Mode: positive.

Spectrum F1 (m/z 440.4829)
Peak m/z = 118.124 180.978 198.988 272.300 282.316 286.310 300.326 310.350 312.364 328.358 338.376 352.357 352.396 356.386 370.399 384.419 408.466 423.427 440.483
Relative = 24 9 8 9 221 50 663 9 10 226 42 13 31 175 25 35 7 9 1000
assignment = - - - - [C19H40N+] [C18H40NO+] [C19H42NO+] - - [C21H46NO+] - - [C24H50N+ (loss of C5H12O)] - - [C25H54NO+ (loss of C4H8)] - - [precursor]
Interpretation: Composition C29H62NO+; not identified further. This scan alone may not settle the call. Eluted at 590 s.

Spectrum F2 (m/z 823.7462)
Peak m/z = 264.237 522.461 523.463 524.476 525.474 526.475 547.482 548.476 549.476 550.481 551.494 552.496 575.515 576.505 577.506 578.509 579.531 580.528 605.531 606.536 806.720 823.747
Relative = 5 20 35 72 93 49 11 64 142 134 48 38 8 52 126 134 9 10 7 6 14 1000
assignment = - - - - - - - - [C34H63NO4+•] [C34H64NO4+] - - - - [C36H67NO4+•] - - [C36H70NO4+] - - [C50H96NO6+ (loss of NH3)] [precursor]
Interpretation: Tentative composition C50H99N2O6+. Eluted at 608 s.

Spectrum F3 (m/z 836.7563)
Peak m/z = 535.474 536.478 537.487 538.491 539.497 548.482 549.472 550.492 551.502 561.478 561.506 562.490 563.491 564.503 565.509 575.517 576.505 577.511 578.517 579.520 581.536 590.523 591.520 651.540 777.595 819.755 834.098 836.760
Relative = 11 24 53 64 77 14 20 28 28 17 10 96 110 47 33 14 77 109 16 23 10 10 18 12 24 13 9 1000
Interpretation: Tentative composition C52H100NO6+. What was isolated is the M+2 isotope of that ion. Eluted at 616 s.

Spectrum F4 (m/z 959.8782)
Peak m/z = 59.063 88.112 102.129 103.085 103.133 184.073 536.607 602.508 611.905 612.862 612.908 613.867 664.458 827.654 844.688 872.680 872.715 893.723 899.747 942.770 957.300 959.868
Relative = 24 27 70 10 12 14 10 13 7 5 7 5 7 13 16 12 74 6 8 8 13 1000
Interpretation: Tentative composition C61H116NO6+. What was isolated is the M+1 isotope of that ion. Eluted at 627 s.

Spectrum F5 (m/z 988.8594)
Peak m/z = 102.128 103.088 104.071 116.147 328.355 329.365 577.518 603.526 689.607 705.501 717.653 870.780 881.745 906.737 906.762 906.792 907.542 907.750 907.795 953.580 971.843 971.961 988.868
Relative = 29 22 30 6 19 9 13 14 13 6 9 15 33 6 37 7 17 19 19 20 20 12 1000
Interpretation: Low-mass fragments fit 104.071 C4H10NO2+, 102.128 C6H16N+. No formula scored well. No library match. Eluted at 640 s.

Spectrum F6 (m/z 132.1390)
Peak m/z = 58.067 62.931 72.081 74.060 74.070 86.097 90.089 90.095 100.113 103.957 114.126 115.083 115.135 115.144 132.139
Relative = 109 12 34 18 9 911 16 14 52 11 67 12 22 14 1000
assignment = - - - - - [C5H12N+ (loss of C2H6O)] - - [C6H14N+ (loss of CH4O)] - - - - - [precursor]
Interpretation: Tentative composition C7H18NO+. This scan alone may not settle the call. Eluted at 674 s.

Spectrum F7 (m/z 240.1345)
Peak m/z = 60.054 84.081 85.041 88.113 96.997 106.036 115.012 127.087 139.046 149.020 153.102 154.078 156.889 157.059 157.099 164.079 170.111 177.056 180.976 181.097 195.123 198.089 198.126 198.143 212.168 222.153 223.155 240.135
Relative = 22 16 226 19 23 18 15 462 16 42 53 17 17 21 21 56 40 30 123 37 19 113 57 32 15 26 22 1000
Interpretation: Neutral losses: C3H6 to 198.089. Low-mass fragments fit 127.087 C6H11N2O+. No formula scored well. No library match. Eluted at 692 s.

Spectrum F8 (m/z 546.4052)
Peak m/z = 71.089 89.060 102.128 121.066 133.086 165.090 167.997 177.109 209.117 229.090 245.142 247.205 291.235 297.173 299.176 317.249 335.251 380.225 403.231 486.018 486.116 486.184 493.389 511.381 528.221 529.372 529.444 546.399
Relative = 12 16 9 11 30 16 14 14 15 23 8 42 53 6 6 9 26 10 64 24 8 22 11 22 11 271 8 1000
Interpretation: Low-mass fragments fit 133.086 C6H13O3+, 89.060 C4H9O2+. No formula scored well. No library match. Eluted at 703 s.

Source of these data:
Organism: Mus musculus
Material: dorsal root ganglia
Time: 16 weeks of age
Strain: C57BL/6
Treatment: high-fat diet plus streptozotocin
Title: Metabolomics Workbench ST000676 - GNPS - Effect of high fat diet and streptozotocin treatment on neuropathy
